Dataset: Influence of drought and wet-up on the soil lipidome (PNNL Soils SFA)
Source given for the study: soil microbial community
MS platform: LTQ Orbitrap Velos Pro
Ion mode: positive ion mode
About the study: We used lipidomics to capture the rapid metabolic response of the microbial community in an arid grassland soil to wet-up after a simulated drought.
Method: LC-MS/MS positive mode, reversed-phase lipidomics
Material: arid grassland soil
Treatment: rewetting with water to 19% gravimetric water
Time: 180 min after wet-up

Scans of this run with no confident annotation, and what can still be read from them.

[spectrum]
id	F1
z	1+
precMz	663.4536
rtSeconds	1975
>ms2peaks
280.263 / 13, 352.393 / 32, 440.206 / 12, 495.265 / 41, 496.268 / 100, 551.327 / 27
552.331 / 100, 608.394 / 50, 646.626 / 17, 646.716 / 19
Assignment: Composition C42H64O4P+; not identified further.

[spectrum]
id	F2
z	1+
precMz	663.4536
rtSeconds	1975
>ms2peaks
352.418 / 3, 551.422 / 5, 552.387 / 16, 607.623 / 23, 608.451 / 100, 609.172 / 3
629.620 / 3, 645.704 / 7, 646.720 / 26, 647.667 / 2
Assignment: Composition C42H64O4P+; not identified further. This scan alone may not settle the call. Much of the strong signal is not assigned to this ion.

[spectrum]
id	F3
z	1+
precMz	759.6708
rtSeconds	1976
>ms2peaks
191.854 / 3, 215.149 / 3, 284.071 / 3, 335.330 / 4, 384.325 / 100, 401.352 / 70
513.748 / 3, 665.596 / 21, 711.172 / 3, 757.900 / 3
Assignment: Tentative formulas, best first: C51H87N2O2+ (71% of fragment height). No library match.

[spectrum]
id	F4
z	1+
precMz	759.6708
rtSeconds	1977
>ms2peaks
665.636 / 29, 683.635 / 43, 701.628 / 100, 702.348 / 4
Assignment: Tentative formulas, best first: C44H92N2O5P+ (80% of fragment height). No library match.

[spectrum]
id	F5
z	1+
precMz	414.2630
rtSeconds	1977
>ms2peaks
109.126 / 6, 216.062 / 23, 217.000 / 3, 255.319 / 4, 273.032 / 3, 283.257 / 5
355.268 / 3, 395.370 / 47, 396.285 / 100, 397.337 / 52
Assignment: Composition C25H36NO4+; not identified further. This scan alone may not settle the call. Much of the strong signal is not assigned to this ion.

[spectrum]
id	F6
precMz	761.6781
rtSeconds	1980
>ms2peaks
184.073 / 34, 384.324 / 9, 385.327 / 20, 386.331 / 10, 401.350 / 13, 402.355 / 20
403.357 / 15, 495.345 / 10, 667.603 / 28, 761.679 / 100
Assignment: No formula scored well. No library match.

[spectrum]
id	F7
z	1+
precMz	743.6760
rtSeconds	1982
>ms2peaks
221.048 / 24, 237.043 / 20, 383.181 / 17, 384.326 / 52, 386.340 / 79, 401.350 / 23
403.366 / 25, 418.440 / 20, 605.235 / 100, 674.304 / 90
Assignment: Best ion formula, uncertain: C49H88N2NaO+. This scan alone may not settle the call.

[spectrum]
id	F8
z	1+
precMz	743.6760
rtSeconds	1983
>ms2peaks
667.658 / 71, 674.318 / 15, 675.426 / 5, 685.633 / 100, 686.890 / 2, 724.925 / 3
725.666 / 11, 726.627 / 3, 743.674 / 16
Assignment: Best ion formula, uncertain: C49H88N2NaO+. This scan alone may not settle the call.
Fragment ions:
m/z 743.674 C49H88N2NaO+ (precursor)
m/z 725.666 C49H86N2Na+ loss of H2O
m/z 685.633 C46H82N2Na+ loss of C3H6O

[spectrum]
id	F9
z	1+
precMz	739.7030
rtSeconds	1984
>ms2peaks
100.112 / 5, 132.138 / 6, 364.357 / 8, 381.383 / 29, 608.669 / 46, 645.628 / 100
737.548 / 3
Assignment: Tentative formulas, best first: C49H91N2O2+ (83% of fragment height). Assuming C49H91N2O2+: fragments: 645.628 C42H81N2O2+, 608.669 C41H86NO+, 381.383 C24H49N2O+, 364.357 C24H46NO+, 132.138 C7H18NO+, 100.112 C6H14N+. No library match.

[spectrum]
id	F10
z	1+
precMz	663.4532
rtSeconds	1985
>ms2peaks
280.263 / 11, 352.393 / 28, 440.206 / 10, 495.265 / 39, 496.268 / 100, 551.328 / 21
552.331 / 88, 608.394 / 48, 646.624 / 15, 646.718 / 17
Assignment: Composition C42H64O4P+; not identified further.

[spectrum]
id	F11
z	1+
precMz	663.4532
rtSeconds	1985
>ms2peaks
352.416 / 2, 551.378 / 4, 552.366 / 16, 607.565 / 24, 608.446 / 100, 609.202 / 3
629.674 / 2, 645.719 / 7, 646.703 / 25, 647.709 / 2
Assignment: Composition C42H64O4P+; not identified further. This scan alone may not settle the call. Much of the strong signal is not assigned to this ion.

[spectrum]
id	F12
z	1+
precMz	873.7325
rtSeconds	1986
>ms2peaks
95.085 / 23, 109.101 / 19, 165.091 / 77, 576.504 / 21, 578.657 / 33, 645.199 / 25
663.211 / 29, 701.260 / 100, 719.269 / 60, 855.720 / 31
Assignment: Mass differences fit H2O to 855.720. Fragments with one fitting formula: 109.101 C8H13+, 95.085 C7H11+. No formula scored well. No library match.

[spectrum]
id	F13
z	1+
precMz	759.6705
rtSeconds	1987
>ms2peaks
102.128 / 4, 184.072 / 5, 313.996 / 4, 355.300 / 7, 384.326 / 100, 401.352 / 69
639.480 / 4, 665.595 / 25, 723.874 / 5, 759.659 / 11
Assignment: Tentative formulas, best first: C44H92N2O5P+ (78% of fragment height); C46H87N4O4+ (74% of fragment height). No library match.

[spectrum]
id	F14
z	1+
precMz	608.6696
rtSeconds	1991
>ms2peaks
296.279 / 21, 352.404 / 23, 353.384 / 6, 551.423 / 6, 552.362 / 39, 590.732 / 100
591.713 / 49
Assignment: Reads as inorganic or metal-containing ion.

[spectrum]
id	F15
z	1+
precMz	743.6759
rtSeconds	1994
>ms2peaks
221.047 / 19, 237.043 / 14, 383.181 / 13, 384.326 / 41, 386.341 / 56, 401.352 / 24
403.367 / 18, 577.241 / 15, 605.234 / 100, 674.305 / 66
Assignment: Composition C49H88N2NaO+; not identified further. This scan alone may not settle the call.

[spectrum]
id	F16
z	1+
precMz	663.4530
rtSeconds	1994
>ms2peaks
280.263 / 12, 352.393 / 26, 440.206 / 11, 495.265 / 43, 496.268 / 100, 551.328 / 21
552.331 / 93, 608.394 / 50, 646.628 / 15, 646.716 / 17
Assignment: Composition C42H64O4P+; not identified further.

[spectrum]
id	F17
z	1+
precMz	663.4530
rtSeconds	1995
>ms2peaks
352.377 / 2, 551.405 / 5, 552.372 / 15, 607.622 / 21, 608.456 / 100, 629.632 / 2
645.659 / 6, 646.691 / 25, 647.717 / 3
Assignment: Composition C42H64O4P+; not identified further. This scan alone may not settle the call. Much of the strong signal is not assigned to this ion.

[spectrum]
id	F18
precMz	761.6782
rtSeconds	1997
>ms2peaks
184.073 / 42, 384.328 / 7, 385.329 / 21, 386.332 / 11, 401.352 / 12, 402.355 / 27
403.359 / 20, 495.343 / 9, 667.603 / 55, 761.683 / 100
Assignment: No formula scored well. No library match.

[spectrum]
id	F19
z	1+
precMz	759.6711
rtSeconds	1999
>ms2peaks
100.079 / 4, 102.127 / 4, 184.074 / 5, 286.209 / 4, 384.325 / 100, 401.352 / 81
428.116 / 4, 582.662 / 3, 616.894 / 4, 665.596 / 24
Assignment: Tentative formulas, best first: C44H92N2O5P+ (65% of fragment height). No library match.

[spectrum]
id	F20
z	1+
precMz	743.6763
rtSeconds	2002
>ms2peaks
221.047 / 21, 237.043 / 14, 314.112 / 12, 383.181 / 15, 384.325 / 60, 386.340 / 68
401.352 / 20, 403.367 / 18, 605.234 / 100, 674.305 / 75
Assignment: Best ion formula, uncertain: C49H88N2NaO+. This scan alone may not settle the call.

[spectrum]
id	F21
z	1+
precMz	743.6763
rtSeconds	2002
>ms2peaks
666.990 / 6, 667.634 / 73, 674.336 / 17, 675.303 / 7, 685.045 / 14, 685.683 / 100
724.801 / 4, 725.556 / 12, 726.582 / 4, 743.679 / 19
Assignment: Best ion formula, uncertain: C49H88N2NaO+. This scan alone may not settle the call. Much of the strong signal is not assigned to this ion.

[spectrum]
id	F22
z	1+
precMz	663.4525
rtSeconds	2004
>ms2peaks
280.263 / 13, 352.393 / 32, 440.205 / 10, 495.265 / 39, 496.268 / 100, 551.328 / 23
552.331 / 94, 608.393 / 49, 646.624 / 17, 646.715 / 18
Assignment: Composition C42H64O4P+; not identified further. Much of the strong signal is not assigned to this ion.

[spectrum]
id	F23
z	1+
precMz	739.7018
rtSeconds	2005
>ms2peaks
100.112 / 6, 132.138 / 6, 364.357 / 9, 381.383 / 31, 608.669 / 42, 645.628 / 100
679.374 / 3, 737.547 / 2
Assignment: Fragments with one fitting formula: 132.138 C7H18NO+, 100.112 C6H14N+. Tentative formulas, best first: C49H91N2O2+ (83% of fragment height); C44H91N4O4+ (86% of fragment height). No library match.

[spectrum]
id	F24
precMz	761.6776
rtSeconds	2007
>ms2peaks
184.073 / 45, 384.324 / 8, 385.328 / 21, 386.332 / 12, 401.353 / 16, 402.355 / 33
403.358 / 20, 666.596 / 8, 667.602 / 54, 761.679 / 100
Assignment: No formula scored well. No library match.

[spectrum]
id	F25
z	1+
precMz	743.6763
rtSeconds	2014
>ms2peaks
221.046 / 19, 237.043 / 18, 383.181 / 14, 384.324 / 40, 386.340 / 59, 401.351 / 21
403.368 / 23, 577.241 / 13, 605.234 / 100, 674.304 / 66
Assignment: Best ion formula, uncertain: C49H88N2NaO+. This scan alone may not settle the call.

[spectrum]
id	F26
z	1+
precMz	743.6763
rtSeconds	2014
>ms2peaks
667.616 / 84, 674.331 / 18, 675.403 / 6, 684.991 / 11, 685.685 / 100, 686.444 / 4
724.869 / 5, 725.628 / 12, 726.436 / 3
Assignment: Best ion formula, uncertain: C49H88N2NaO+. This scan alone may not settle the call. Much of the strong signal is not assigned to this ion.

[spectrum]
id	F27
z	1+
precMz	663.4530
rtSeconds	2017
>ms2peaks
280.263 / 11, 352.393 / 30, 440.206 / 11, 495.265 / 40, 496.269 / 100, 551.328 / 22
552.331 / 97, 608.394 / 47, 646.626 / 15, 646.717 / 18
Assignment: Composition C42H64O4P+; not identified further.

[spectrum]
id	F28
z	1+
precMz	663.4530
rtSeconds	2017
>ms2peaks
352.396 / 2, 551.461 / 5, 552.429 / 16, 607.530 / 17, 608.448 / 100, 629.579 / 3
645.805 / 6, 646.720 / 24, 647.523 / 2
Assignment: Composition C42H64O4P+; not identified further. This scan alone may not settle the call. Much of the strong signal is not assigned to this ion.

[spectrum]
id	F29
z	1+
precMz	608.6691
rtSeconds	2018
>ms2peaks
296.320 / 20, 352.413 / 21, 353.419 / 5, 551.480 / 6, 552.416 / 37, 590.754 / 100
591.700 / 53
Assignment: Reads as inorganic or metal-containing ion. This scan alone may not settle the call.

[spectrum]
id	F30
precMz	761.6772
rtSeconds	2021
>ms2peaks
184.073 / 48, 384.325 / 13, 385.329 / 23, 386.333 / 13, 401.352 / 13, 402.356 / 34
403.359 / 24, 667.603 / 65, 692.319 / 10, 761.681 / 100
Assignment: No formula scored well. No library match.

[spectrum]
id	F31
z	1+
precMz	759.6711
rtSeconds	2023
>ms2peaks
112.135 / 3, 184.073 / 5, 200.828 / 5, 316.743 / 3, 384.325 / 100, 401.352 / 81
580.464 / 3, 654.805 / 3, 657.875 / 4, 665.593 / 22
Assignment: Tentative formulas, best first: C44H92N2O5P+ (61% of fragment height). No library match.

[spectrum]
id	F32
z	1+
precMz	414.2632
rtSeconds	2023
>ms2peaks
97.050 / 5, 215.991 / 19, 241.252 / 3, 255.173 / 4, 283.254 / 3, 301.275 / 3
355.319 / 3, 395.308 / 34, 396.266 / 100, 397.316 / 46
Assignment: Composition C25H36NO4+; not identified further. This scan alone may not settle the call. Much of the strong signal is not assigned to this ion.

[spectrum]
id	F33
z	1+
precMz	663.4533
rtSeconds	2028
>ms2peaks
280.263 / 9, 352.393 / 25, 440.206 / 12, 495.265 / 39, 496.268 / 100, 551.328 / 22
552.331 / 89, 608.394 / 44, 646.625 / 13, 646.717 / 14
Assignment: Composition C42H64O4P+; not identified further.

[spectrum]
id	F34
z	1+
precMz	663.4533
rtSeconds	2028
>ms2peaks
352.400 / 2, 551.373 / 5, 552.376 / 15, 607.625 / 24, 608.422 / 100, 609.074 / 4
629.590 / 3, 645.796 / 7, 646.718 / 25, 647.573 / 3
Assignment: Composition C42H64O4P+; not identified further. This scan alone may not settle the call.
